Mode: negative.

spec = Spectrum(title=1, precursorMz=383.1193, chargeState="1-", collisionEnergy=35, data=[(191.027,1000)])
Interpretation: Ion formula probably C14H23O12-. This ion alone may not settle the call. Some main peaks are unassigned, so the spectrum may be mixed. RT = 13.4 min

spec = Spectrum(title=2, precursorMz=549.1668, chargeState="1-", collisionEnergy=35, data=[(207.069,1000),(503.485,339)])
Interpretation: Ion formula probably C19H33O18-. This scan alone may not settle the call. Some main peaks are unassigned, so the spectrum may be mixed. RT = 13.2 min

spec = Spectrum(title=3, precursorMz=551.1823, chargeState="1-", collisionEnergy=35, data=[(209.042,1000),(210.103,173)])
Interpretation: Ion formula probably C19H35O18-. This ion alone may not settle the call. Some main peaks are unassigned, so the spectrum may be mixed. RT = 13.8 min

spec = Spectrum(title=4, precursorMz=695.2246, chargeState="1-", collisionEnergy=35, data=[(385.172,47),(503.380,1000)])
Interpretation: Ion formula probably C25H43O22-. This scan alone may not settle the call. Some main peaks are unassigned, so the spectrum may be mixed. RT = 13.4 min

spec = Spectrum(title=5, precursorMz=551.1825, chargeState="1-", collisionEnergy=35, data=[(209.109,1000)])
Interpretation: Ion formula probably C19H35O18-. This ion alone may not settle the call. Some main peaks are unassigned, so the spectrum may be mixed. RT = 13.7 min

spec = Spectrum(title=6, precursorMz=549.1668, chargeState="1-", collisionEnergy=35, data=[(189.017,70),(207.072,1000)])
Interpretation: Ion formula probably C19H33O18-. This scan alone may not settle the call. Some main peaks are unassigned, so the spectrum may be mixed. RT = 13.1 min

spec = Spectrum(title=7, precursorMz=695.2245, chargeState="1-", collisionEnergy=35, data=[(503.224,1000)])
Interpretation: Ion formula probably C25H43O22-. This scan alone may not settle the call. RT = 13.4 min

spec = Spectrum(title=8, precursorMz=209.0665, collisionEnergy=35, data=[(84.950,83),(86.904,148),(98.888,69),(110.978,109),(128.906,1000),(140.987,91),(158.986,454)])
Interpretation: Ion formula C7H13O7-; adduct and structure open. This scan alone may not settle the call. Some main peaks are unassigned, so the spectrum may be mixed. RT = 13.8 min

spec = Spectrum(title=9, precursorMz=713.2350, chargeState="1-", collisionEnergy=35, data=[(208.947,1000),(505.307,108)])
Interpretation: Ion formula probably C25H45O23-. This ion alone may not settle the call. Some main peaks are unassigned, so the spectrum may be mixed. RT = 13.4 min

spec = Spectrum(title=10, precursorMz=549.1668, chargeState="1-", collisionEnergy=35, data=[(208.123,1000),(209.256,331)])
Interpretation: Ion formula probably C19H33O18-. This scan alone may not settle the call. Some main peaks are unassigned, so the spectrum may be mixed. RT = 13.2 min

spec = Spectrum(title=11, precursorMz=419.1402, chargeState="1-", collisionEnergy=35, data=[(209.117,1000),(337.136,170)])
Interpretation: Ion formula probably C14H27O14-. This ion alone may not settle the call. RT = 13.8 min

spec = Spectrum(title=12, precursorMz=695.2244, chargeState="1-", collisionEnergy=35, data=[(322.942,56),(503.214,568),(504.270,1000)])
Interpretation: Ion formula probably C25H43O22-. This scan alone may not settle the call. Some main peaks are unassigned, so the spectrum may be mixed. RT = 13.5 min

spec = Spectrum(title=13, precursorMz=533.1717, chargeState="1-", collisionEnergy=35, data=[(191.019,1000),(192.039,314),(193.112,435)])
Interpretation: Ion formula probably C19H33O17-. This scan alone may not settle the call. (p = 0.80). RT = 13.5 min.
Peak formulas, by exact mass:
191.019 C6H7O7-

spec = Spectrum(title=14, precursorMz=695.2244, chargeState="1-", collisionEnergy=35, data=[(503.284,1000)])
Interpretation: Ion formula probably C25H43O22-. This scan alone may not settle the call. Some main peaks are unassigned, so the spectrum may be mixed. RT = 13.4 min

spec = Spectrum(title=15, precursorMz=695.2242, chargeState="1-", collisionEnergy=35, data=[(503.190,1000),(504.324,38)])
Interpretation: Ion formula probably C25H43O22-. This scan alone may not settle the call. Some main peaks are unassigned, so the spectrum may be mixed. RT = 13.5 min

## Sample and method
Listed for the study as a whole: Petroselinum crispum, blank sample
Mass spectrometer: LTQ-FT (Thermo Fisher Scientific)
This injection: organism: Petroselinum crispum; treatment: cultivation shelf grown, 34S labeled; cultivar: Paramount; tissue: root
Dataset: LC-MS analysis of parsley
